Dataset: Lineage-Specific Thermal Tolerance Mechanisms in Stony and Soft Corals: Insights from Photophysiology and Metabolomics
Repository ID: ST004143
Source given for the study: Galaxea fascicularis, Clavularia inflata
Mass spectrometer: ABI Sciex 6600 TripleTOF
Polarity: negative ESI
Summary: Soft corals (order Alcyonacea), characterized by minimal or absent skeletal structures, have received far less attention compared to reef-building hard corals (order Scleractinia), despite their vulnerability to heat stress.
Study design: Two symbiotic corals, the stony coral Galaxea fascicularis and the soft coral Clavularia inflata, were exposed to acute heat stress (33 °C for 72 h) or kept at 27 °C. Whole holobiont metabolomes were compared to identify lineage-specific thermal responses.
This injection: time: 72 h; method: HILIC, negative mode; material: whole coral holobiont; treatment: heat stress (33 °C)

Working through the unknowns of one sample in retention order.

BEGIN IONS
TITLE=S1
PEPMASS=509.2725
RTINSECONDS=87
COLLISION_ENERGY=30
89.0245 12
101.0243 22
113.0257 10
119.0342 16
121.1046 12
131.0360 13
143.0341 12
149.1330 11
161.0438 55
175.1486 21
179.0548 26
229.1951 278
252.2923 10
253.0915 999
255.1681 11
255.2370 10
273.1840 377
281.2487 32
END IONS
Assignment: Probably MGMG 18:5, C27H42O9, as [M-H]-. Confidence 0.80.
Assigned peaks: 273.1840 C18H25O2-; 253.0915 C9H17O8-; 229.1951 C17H25-

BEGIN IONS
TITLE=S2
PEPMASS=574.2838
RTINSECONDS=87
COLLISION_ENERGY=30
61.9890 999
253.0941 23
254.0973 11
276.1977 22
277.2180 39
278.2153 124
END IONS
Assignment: Tentative formulas, best first: C31H44NO7S-, score 0.21.

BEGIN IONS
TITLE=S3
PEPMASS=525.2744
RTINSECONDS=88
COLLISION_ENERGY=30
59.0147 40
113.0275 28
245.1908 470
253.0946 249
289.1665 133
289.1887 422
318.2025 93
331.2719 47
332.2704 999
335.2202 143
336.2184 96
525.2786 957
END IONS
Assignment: Tentative formulas, best first: C21H41N4O11-, score 0.10.
